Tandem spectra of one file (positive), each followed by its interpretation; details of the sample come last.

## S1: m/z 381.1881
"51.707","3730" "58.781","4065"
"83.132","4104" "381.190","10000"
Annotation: Best ion formula, uncertain: C18H30NaO7+. Another ion of the same compound would help confirm this. Some main peaks are unassigned, so the spectrum may be mixed. The spectrum may be mixed. Retention time: 0.6 min. Energy setting: 30.

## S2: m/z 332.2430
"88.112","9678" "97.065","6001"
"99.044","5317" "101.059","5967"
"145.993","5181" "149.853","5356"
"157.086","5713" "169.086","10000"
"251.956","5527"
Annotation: Best ion formula, uncertain: C17H34NO5+. Confidence 0.74. The spectrum may be mixed. Retention time: 0.6 min. Energy setting: 30.
Peak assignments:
- 88.112 C5H14N+
- 97.065 C6H9O+
- 99.044 C5H7O2+
- 101.059 C5H9O2+
- 157.086 C8H13O3+
- 169.086 C9H13O3+

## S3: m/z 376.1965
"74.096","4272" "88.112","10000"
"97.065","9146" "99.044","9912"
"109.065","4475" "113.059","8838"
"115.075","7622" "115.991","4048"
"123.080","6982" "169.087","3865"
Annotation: Best ion formula, uncertain: C17H30NO8+. Confidence 0.85. The spectrum may be mixed. Retention time: 0.6 min. Energy setting: 30.
Peak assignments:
- 97.065 C6H9O+
- 99.044 C5H7O2+
- 109.065 C7H9O+
- 113.059 C6H9O2+
- 115.075 C6H11O2+
- 123.080 C8H11O+

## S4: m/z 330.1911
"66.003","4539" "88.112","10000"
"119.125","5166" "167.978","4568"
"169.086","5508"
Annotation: Best ion formula, uncertain: C16H28NO6+. Confidence 0.64. The spectrum may be mixed. Retention time: 0.6 min. Energy setting: 30.
Peak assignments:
- 88.112 C5H14N+
- 169.086 C9H13O3+

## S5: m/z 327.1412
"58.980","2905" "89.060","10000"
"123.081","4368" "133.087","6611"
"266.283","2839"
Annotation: Best ion formula, uncertain: C14H24NaO7+. Another ion of the same compound would help confirm this. Confidence 0.73. The spectrum may be mixed. Retention time: 0.6 min. Energy setting: 30.
Peak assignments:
- 89.060 C4H9O2+
- 123.081 C8H11O+
- 133.087 C6H13O3+

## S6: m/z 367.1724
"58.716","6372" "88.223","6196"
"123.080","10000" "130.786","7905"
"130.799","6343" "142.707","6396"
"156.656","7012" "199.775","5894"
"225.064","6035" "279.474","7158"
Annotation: Composition C17H28NaO7+; not identified further. Another ion of the same compound would help confirm this. Some main peaks are unassigned, so the spectrum may be mixed. The spectrum may be mixed. Retention time: 0.6 min. Energy setting: 30.

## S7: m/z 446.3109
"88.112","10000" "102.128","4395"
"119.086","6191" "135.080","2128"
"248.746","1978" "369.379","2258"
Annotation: Candidate ion formulas, none certain: C23H44NO7+, score 0.87. Under C23H44NO7+: assigned ions: 135.080 C9H11O+, 119.086 C9H11+, 102.128 C6H16N+, 88.112 C5H14N+. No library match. The spectrum may be mixed. Retention time: 0.6 min. Energy setting: 30.

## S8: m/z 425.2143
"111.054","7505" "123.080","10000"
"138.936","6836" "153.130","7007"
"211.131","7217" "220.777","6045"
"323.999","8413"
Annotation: Best ion formula, uncertain: C20H34NaO8+. Another ion of the same compound would help confirm this. Some main peaks are unassigned, so the spectrum may be mixed. Retention time: 0.6 min. Energy setting: 30.

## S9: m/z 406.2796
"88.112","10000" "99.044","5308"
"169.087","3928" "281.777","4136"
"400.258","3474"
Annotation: Best ion formula, uncertain: C20H40NO7+. This scan alone may not settle the call. Confidence 0.86. The spectrum may be mixed. Retention time: 0.6 min. Energy setting: 30.
Peak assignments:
- 88.112 C5H14N+
- 99.044 C5H7O2+

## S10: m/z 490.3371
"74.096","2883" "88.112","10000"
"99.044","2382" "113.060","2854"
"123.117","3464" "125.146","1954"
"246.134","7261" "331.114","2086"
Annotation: Low-mass fragments fit 123.117 C9H15+, 113.060 C6H9O2+, 99.044 C5H7O2+, 88.112 C5H14N+, 74.096 C4H12N+. No formula scored well. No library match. The spectrum may be mixed. Retention time: 0.6 min. Energy setting: 30.

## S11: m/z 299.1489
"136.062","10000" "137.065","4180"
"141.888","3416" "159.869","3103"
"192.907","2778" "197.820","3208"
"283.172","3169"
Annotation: Best ion formula, uncertain: C15H23O6+. Another ion of the same compound would help confirm this. Some main peaks are unassigned, so the spectrum may be mixed. The spectrum may be mixed. Retention time: 0.6 min. Energy setting: 30.

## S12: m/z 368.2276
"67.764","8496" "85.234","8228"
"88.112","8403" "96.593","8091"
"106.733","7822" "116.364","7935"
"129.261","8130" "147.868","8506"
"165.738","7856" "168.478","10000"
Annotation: Best ion formula, uncertain: C16H34NO8+. Another ion of the same compound would help confirm this. Some main peaks are unassigned, so the spectrum may be mixed. The spectrum may be mixed. Retention time: 0.6 min. Energy setting: 30.

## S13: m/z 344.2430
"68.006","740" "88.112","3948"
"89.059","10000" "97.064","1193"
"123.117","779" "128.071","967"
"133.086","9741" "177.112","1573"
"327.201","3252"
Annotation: Best ion formula, uncertain: C18H34NO5+. This scan alone may not settle the call. Confidence 0.89. The spectrum may be mixed. Retention time: 0.6 min. Energy setting: 30.
Peak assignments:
- 88.112 C5H14N+
- 97.064 C6H9O+
- 123.117 C9H15+
- 128.071 C6H10NO2+

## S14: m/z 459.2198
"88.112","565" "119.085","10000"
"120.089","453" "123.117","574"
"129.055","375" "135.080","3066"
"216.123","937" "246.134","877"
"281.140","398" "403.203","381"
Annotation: Low-mass fragments fit 135.080 C9H11O+, 123.117 C9H15+, 119.085 C9H11+, 88.112 C5H14N+. No formula scored well. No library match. The spectrum may be mixed. Retention time: 0.6 min. Energy setting: 30.

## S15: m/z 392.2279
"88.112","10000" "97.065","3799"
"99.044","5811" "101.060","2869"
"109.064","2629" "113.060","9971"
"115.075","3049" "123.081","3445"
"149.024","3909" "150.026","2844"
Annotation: Composition C18H34NO8+; not identified further. This scan alone may not settle the call. Confidence 0.97. Retention time: 0.7 min. Energy setting: 30.
Peak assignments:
- 97.065 C6H9O+
- 99.044 C5H7O2+
- 101.060 C5H9O2+
- 109.064 C7H9O+
- 113.060 C6H9O2+
- 115.075 C6H11O2+
- 123.081 C8H11O+
- 149.024 C8H5O3+

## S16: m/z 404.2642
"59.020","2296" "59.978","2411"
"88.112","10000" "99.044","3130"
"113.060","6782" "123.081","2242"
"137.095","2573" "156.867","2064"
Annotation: Best ion formula, uncertain: C20H38NO7+. This scan alone may not settle the call. Confidence 0.89. The spectrum may be mixed. Retention time: 0.7 min. Energy setting: 30.
Peak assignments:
- 88.112 C5H14N+
- 99.044 C5H7O2+
- 113.060 C6H9O2+

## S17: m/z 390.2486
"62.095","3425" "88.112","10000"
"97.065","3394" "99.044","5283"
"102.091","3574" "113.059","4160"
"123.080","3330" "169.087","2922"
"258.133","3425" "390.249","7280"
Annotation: Best ion formula, uncertain: C19H36NO7+. This scan alone may not settle the call. Confidence 0.85. Retention time: 0.7 min. Energy setting: 30.
Peak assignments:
- 88.112 C5H14N+
- 97.065 C6H9O+
- 99.044 C5H7O2+
- 102.091 C5H12NO+
- 113.059 C6H9O2+
- 123.080 C8H11O+
- 169.087 C9H13O3+
- 258.133 C12H20NO5+
- 390.249 C19H36NO7+ precursor

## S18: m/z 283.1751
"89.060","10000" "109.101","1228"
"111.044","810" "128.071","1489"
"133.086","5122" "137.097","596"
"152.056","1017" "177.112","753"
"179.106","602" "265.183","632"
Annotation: Tentatively Hexaethylene glycol, OCCOCCOCCOCCOCCOCCO or a related isomer (C12H26O7, [M+H]+). Confidence 0.67. Retention time: 0.7 min. Energy setting: 30.
Peak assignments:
- 89.060 C4H9O2+
- 109.101 C8H13+
- 111.044 C6H7O2+
- 133.086 C6H13O3+
- 137.097 C9H13O+
- 177.112 C8H17O4+
- 179.106 C11H15O2+
Ranked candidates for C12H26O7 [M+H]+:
- Hexaethylene glycol, OCCOCCOCCOCCOCCOCCO 44%
- other 56%

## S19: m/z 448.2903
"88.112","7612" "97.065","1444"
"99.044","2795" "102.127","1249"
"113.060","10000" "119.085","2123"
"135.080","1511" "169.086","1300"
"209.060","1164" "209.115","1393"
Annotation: Candidate ion formulas, none certain: C22H42NO8+, score 0.93. Under C22H42NO8+: assigned ions: 209.060 C14H9O2+, 169.086 C9H13O3+, 135.080 C9H11O+, 119.085 C9H11+, 113.060 C6H9O2+, 102.127 C6H16N+, 99.044 C5H7O2+, 97.065 C6H9O+, 88.112 C5H14N+. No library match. The spectrum may be mixed. Retention time: 0.7 min. Energy setting: 30.

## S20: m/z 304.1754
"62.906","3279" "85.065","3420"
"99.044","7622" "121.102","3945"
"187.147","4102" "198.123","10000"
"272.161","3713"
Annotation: Best ion formula, uncertain: C14H26NO6+. Another ion of the same compound would help confirm this. Retention time: 0.7 min. Energy setting: 30.

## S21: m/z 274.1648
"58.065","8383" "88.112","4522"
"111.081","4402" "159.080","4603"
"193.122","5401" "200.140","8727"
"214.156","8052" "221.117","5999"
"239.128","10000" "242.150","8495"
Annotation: Composition C13H24NO5+; not identified further. This scan alone may not settle the call. Confidence 0.98. The spectrum may be mixed. Retention time: 0.7 min. Energy setting: 30.
Peak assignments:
- 111.081 C7H11O+
- 159.080 C11H11O+
- 193.122 C12H17O2+
- 221.117 C13H17O3+
- 239.128 C13H19O4+

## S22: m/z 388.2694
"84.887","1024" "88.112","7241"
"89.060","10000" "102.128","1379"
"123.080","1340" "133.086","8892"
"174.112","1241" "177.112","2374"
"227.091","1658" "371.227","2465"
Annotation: Best ion formula, uncertain: C20H38NO6+. This scan alone may not settle the call. Confidence 0.88. The spectrum may be mixed. Retention time: 0.7 min. Energy setting: 30.
Peak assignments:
- 88.112 C5H14N+
- 89.060 C4H9O2+
- 102.128 C6H16N+
- 123.080 C8H11O+
- 133.086 C6H13O3+
- 174.112 C8H16NO3+
- 177.112 C8H17O4+

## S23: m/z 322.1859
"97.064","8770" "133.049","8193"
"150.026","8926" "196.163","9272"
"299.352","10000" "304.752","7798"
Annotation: Composition C14H28NO7+; not identified further. This scan alone may not settle the call. Some main peaks are unassigned, so the spectrum may be mixed. Retention time: 0.7 min. Energy setting: 30.

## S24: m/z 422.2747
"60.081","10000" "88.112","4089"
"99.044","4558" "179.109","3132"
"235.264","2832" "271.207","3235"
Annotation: Best ion formula, uncertain: C20H40NO8+. Another ion of the same compound would help confirm this. Confidence 0.72. Retention time: 0.7 min. Energy setting: 30.
Peak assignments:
- 60.081 C3H10N+
- 88.112 C5H14N+
- 99.044 C5H7O2+

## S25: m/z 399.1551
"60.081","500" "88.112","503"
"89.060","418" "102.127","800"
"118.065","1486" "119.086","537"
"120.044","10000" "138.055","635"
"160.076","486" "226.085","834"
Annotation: Tentatively Nc1ccccc1C(=O)OCC1OC(n2ccc3ccccc32)C(O)C(O)C1O (C21H22N2O6, [M+H]+). Confidence 0.64. Retention time: 0.7 min. Energy setting: 30.
Peak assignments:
- 60.081 C3H10N+
- 88.112 C5H14N+
- 118.065 C8H8N+
- 119.086 C9H11+
- 120.044 C7H6NO+
- 138.055 C7H8NO2+
- 160.076 C10H10NO+
- 226.085 C14H12NO2+
Ranked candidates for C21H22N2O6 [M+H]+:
- Nc1ccccc1C(=O)OCC1OC(n2ccc3ccccc32)C(O)C(O)C1O 64%
- other 36%

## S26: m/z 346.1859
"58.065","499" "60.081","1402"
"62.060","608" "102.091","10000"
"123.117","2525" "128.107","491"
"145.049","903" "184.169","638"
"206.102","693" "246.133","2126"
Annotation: Best ion formula, uncertain: C16H28NO7+. Confidence 0.60. The spectrum may be mixed. Retention time: 0.7 min. Energy setting: 30.
Peak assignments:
- 58.065 C3H8N+
- 60.081 C3H10N+
- 62.060 C2H8NO+
- 102.091 C5H12NO+
- 123.117 C9H15+
- 128.107 C7H14NO+
- 145.049 C6H9O4+
- 184.169 C11H22NO+
- 206.102 C8H16NO5+
- 246.133 C11H20NO5+

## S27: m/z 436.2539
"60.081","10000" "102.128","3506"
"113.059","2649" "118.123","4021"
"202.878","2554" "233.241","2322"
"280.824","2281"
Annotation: Best ion formula, uncertain: C20H38NO9+. This scan alone may not settle the call. Confidence 0.87. Retention time: 0.7 min. Energy setting: 30.
Peak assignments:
- 113.059 C6H9O2+

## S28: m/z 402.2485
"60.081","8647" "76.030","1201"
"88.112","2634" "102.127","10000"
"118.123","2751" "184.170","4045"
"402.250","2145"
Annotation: Best ion formula, uncertain: C20H36NO7+. Another ion of the same compound would help confirm this. Confidence 0.75. The spectrum may be mixed. Retention time: 0.7 min. Energy setting: 30.
Peak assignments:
- 60.081 C3H10N+
- 76.030 C6H4+•
- 88.112 C5H14N+
- 102.127 C6H16N+
- 118.123 C6H16NO+
- 184.170 C11H22NO+
- 402.250 C20H36NO7+ precursor

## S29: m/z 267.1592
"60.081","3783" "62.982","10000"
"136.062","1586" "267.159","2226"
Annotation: Composition C15H23O4+; not identified further. This scan alone may not settle the call. The spectrum may be mixed. Retention time: 0.7 min. Energy setting: 30.

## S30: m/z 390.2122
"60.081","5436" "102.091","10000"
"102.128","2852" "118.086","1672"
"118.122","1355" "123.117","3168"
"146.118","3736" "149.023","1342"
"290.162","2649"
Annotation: Best ion formula, uncertain: C18H32NO8+. This scan alone may not settle the call. Confidence 0.80. The spectrum may be mixed. Retention time: 0.7 min. Energy setting: 30.
Peak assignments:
- 123.117 C9H15+
- 149.023 C8H5O3+

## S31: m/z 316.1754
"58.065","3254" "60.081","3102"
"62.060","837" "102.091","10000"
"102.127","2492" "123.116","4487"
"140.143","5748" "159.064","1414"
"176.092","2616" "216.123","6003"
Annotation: Best ion formula, uncertain: C15H26NO6+. Confidence 0.85. The spectrum may be mixed. Retention time: 0.7 min. Energy setting: 30.
Peak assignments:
- 58.065 C3H8N+
- 60.081 C3H10N+
- 62.060 C2H8NO+
- 102.091 C5H12NO+
- 102.127 C6H16N+
- 123.116 C9H15+
- 140.143 C9H18N+
- 159.064 C7H11O4+
- 176.092 C7H14NO4+
- 216.123 C10H18NO4+

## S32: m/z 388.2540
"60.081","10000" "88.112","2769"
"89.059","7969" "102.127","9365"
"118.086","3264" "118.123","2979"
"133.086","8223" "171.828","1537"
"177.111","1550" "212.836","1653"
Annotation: Best ion formula, uncertain: C16H38NO9+. Confidence 0.55. The spectrum may be mixed. Retention time: 0.7 min. Energy setting: 30.
Peak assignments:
- 89.059 C4H9O2+
- 133.086 C6H13O3+
- 177.111 C8H17O4+

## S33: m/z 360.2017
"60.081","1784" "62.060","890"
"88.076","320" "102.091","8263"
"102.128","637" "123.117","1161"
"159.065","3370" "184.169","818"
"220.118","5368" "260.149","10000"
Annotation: Best ion formula, uncertain: C17H30NO7+. Another ion of the same compound would help confirm this. Confidence 0.78. The spectrum may be mixed. Retention time: 0.7 min. Energy setting: 30.
Peak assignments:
- 60.081 C3H10N+
- 62.060 C2H8NO+
- 102.091 C5H12NO+
- 102.128 C6H16N+
- 123.117 C9H15+
- 159.065 C7H11O4+
- 184.169 C11H22NO+
- 220.118 C9H18NO5+
- 260.149 C12H22NO5+

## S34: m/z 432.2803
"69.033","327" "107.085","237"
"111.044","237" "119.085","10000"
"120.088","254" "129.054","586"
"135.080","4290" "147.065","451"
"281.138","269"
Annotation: [M+NH4]+ of C18H38O10, probably Nonaethylene glycol, OCCOCCOCCOCCOCCOCCOCCOCCOCCO. Likely class: Organooxygen compounds. This scan alone may not settle the call. Confidence 0.85. The spectrum may be mixed. Retention time: 0.7 min. Energy setting: 30.
Peak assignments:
- 119.085 C9H11+
- 129.054 C6H9O3+
- 135.080 C9H11O+
- 147.065 C6H11O4+
Ranked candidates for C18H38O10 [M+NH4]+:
- Nonaethylene glycol, OCCOCCOCCOCCOCCOCCOCCOCCOCCO 85%
- other 15%

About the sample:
Organism or sample type: Caenorhabditis elegans
Mass spectrometer: Thermo Orbitrap ID-X Tribrid
Genotype: osm-8(dr170) mutant
Material: whole worms (day 1 adults)
Medium: NGM plates with OP50, 51 mM NaCl
Time: day 1 adult
Method: positive mode lipidomics, C18
Sample metadata: sample source: C.Elegans tissue
Study: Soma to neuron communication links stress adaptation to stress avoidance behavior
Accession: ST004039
